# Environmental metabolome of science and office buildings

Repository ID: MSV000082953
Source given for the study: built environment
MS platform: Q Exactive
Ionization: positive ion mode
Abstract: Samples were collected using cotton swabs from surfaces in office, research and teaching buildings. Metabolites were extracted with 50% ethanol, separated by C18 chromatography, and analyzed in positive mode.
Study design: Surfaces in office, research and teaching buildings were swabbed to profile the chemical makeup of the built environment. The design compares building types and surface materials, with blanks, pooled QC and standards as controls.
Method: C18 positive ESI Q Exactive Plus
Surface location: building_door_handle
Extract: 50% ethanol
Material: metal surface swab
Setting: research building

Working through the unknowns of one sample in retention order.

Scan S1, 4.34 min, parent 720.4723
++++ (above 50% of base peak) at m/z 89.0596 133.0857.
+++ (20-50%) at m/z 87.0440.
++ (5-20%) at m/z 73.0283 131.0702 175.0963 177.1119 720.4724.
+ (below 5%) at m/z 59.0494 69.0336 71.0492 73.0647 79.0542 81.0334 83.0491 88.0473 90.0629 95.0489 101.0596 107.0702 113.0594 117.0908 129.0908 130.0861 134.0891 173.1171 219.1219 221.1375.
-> Best ion formula, uncertain: C33H70NO15+.
Assigned peaks: 720.4724 = C33H70NO15+ (precursor) | 175.0963 = C8H15O4+ | 131.0702 = C6H11O3+ | 89.0596 = C4H9O2+ | 87.0440 = C4H7O2+ | 73.0647 = C4H9O+ | 73.0283 = C3H5O2+

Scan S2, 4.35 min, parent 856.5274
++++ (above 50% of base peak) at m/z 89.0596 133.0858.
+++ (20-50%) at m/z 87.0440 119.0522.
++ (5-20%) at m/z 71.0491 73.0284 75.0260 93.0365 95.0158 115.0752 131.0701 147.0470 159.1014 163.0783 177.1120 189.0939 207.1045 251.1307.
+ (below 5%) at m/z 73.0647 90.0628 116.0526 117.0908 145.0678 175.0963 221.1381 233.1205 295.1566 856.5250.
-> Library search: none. Formula: undetermined. Small ions: 159.1014 C8H15O3+, 131.0701 C6H11O3+, 115.0752 C6H11O2+, 89.0596 C4H9O2+, 87.0440 C4H7O2+, 73.0284 C3H5O2+, 71.0491 C4H7O+. Often a marker: 89.0596 (polyethylene glycol unit); isomers are possible.

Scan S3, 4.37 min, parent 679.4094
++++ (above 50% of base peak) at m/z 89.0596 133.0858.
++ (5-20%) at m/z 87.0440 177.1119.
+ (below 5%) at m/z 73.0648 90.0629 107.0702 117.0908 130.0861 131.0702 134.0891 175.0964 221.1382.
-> [M+H]+ of C30H62O16, probably HO-PEG15-OH, OCCOCCOCCOCCOCCOCCOCCOCCOCCOCCOCCOCCOCCOCCOCCO. Likely class: Organooxygen compounds.
Assigned peaks: 131.0702 = C6H11O3+ | 89.0596 = C4H9O2+ | 87.0440 = C4H7O2+
Candidates for C30H62O16 [M+H]+, with the chance of each: HO-PEG15-OH, OCCOCCOCCOCCOCCOCCOCCOCCOCCOCCOCCOCCOCCOCCOCCO (86%) | something else (14%)

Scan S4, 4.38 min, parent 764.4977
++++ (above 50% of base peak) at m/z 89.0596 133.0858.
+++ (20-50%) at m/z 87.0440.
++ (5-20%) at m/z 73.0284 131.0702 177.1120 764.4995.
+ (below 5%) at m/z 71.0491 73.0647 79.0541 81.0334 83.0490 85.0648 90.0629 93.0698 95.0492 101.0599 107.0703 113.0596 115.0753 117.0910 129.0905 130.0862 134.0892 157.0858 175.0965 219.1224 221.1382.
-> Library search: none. Formula: undetermined. Small ions: 131.0702 C6H11O3+, 89.0596 C4H9O2+, 87.0440 C4H7O2+, 73.0284 C3H5O2+. Often a marker: 89.0596 (polyethylene glycol unit); isomers are possible.

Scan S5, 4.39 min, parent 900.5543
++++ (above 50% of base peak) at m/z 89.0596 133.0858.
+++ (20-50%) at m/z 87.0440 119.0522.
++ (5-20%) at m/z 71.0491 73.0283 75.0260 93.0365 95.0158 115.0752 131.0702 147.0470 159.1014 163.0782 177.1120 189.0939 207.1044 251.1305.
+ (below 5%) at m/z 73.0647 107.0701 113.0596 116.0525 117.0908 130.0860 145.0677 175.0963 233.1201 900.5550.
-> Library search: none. Formula: undetermined. Small ions: 159.1014 C8H15O3+, 131.0702 C6H11O3+, 115.0752 C6H11O2+, 89.0596 C4H9O2+, 87.0440 C4H7O2+, 73.0283 C3H5O2+, 71.0491 C4H7O+. Often a marker: 89.0596 (polyethylene glycol unit); isomers are possible.

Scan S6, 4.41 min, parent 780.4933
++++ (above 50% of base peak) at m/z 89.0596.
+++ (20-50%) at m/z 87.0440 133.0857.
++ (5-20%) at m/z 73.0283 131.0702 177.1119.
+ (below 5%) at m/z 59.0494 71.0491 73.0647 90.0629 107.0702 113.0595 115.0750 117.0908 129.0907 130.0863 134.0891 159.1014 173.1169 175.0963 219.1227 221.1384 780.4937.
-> Ion C35H74NO17+, likely [M+NH4]+ of C35H70O17; structure open.
Assigned peaks: 780.4937 = C35H74NO17+ (precursor) | 175.0963 = C8H15O4+ | 131.0702 = C6H11O3+ | 113.0595 = C6H9O2+ | 89.0596 = C4H9O2+ | 87.0440 = C4H7O2+ | 73.0283 = C3H5O2+
Candidates for C35H70O17 [M+NH4]+, with the chance of each: C=CCOCCOCCOCCOCCOCCOCCOCCOCCOCCOCCOCCOCCOCCOCCOCCOCCO (31%) | something else (69%)

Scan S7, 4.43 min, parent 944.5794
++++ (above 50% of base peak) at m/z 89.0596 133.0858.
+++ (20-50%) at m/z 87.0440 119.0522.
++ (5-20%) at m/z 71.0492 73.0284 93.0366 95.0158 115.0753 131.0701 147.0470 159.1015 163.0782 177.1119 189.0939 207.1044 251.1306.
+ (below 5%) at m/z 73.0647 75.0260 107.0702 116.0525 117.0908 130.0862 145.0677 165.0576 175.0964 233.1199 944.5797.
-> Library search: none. Formula: undetermined. Small ions: 159.1015 C8H15O3+, 131.0701 C6H11O3+, 115.0753 C6H11O2+, 89.0596 C4H9O2+, 87.0440 C4H7O2+, 73.0284 C3H5O2+, 71.0492 C4H7O+. Often a marker: 89.0596 (polyethylene glycol unit); isomers are possible.

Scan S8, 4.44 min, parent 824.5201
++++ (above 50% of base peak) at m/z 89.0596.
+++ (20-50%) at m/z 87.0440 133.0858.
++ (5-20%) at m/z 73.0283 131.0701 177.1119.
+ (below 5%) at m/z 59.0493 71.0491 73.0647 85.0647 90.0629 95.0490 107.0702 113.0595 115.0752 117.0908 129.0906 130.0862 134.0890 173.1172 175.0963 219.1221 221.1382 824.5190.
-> Best ion formula, uncertain: C37H78NO18+.
Assigned peaks: 824.5190 = C37H78NO18+ (precursor) | 131.0701 = C6H11O3+ | 113.0595 = C6H9O2+ | 89.0596 = C4H9O2+ | 87.0440 = C4H7O2+ | 73.0647 = C4H9O+ | 73.0283 = C3H5O2+
